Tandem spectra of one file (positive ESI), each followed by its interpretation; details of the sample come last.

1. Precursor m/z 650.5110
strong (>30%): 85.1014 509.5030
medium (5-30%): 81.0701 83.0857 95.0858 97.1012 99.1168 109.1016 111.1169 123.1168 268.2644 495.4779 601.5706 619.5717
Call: Best ion formula, uncertain: C35H73NO7P+. Estimated probability 0.71. RT = 10.4 min.
Fragment ions: m/z 81.0701 C6H9+; m/z 83.0857 C6H11+; m/z 85.1014 C6H13+; m/z 95.0858 C7H11+; m/z 97.1012 C7H13+; m/z 99.1168 C7H15+; m/z 109.1016 C8H13+; m/z 111.1169 C8H15+; m/z 123.1168 C9H15+; m/z 268.2644 C17H34NO+; m/z 495.4779 C32H63O3+

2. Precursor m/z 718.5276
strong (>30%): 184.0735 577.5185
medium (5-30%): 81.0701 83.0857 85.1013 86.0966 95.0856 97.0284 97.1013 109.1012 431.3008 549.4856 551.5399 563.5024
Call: Best ion formula, uncertain: C39H75NO8P+. What was isolated is the M+2 isotope of that ion. Estimated probability 0.61. RT = 10.5 min

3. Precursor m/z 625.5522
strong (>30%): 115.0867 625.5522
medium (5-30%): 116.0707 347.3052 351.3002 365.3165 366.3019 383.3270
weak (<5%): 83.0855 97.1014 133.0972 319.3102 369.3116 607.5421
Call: Ion C37H73N2O5+, likely [M+H]+ of C37H72N2O5; structure open. Likely class: Carboxylic acids and derivatives. Estimated probability 0.99. RT = 10.5 min.
Fragment ions: m/z 115.0867 C5H11N2O+; m/z 116.0707 C5H10NO2+; m/z 351.3002 C21H39N2O2+; m/z 365.3165 C22H41N2O2+; m/z 366.3019 C22H40NO3+; m/z 369.3116 C21H41N2O3+; m/z 383.3270 C22H43N2O3+; m/z 607.5421 C37H71N2O4+ (H2O lost); m/z 625.5522 C37H73N2O5+ (precursor)
Structure candidates for C37H72N2O5 [M+H]+, most likely first: Ornithine-containing lipid, CC(C)CCCCCCCCCCCC(=O)OC(CCCCCCCCCCCC(C)C)CC(=O)NC(CCCN)C(=O)O: 0.14; CCCCCCCCCCCCCCCC(=O)OC(CCCCCCCC)CCCCCCC(=O)NC(CCCN)C(=O)O: 0.04; none of these: 0.82

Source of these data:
Acquired on: Q Exactive
This injection: run type: blank
Project: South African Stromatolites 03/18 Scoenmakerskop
